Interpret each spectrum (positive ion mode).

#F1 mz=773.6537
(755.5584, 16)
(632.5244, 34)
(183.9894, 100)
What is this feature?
Best ion formula, uncertain: C44H90N2O6P+. It comes off at 22.6 min.

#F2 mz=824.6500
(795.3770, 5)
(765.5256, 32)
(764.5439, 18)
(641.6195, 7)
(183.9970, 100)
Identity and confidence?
Best ion formula, uncertain: C48H91NO7P+. This scan alone may not settle the call. Some main peaks are unassigned, so the spectrum may be mixed. It comes off at 22.7 min.

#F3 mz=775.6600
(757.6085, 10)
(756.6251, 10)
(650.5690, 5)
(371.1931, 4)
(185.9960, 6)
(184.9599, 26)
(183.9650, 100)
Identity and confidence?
Best ion formula, uncertain: C44H90N2O6P+. The selected precursor is its M+2 isotope peak. It comes off at 22.7 min.

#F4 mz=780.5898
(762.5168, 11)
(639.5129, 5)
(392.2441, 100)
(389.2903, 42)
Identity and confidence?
Best ion formula, uncertain: C45H83NO7P+. It comes off at 22.8 min.

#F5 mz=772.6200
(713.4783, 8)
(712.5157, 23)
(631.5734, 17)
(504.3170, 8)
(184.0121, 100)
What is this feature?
Best ion formula, uncertain: C44H87NO7P+. This scan alone may not settle the call. It comes off at 22.8 min.

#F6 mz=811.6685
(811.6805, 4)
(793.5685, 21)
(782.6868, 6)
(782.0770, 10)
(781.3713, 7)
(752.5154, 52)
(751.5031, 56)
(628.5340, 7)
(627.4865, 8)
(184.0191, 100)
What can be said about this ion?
Best ion formula, uncertain: C47H92N2O6P+. This scan alone may not settle the call. Some main peaks are unassigned, so the spectrum may be mixed. It comes off at 22.9 min.

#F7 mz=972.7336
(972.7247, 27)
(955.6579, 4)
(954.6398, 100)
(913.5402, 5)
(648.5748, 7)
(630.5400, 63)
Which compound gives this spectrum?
Best ion formula, uncertain: C54H102NO13+. This scan alone may not settle the call. It comes off at 22.9 min.

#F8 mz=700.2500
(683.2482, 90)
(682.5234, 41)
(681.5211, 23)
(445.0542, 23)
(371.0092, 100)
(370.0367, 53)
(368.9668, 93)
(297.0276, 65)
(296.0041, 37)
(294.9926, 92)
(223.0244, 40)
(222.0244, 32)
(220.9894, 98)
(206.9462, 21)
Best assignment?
Likely siloxane background ion. This scan alone may not settle the call. (p = 0.93). It comes off at 23.1 min.

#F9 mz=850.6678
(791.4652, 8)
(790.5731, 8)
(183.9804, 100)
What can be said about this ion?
C50H93NO7P+; most likely C50H92NO7P as [M+H]+. No structure assigned. This scan alone may not settle the call. (p = 0.81). It comes off at 23.1 min.

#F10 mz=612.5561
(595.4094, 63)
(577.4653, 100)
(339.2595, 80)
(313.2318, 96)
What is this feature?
The ion is C37H74NO5+. This scan alone may not settle the call. Some main peaks are unassigned, so the spectrum may be mixed. It comes off at 23.2 min.

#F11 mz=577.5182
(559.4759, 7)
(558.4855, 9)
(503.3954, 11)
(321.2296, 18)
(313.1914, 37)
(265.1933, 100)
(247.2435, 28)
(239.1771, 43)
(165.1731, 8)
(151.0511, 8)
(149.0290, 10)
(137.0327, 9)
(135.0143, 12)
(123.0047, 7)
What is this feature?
The ion is C37H69O4+. This scan alone may not settle the call. It comes off at 23.2 min.

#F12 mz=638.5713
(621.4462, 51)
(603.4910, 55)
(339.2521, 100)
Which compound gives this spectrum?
Best ion formula, uncertain: C39H76NO5+. This scan alone may not settle the call. Some main peaks are unassigned, so the spectrum may be mixed. It comes off at 23.2 min.

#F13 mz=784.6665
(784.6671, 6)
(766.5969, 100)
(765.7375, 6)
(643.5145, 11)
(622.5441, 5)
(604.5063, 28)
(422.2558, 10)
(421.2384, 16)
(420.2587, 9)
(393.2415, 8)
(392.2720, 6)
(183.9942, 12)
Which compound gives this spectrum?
The ion is C46H90NO8+. This scan alone may not settle the call. Some main peaks are unassigned, so the spectrum may be mixed. It comes off at 23.5 min.

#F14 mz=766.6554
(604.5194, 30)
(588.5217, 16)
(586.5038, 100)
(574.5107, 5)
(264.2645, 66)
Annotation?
C46H88NO7+; most likely C46H89NO8 as [M+H-H2O]+. No structure assigned. (p = 0.76). It comes off at 23.5 min.

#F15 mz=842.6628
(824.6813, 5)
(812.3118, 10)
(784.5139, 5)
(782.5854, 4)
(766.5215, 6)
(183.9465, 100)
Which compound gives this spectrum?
The ion is C48H93NO8P+. This scan alone may not settle the call. Some main peaks are unassigned, so the spectrum may be mixed. It comes off at 23.6 min.

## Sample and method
Sample origin: Homo sapiens
Acquired on: LTQ Velos ETD
Study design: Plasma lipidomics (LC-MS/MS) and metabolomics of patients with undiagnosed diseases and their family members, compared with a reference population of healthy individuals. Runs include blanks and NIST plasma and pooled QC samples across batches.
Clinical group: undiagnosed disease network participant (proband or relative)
Material: blood plasma
Method: LC-MS/MS lipidomics, positive mode
Title: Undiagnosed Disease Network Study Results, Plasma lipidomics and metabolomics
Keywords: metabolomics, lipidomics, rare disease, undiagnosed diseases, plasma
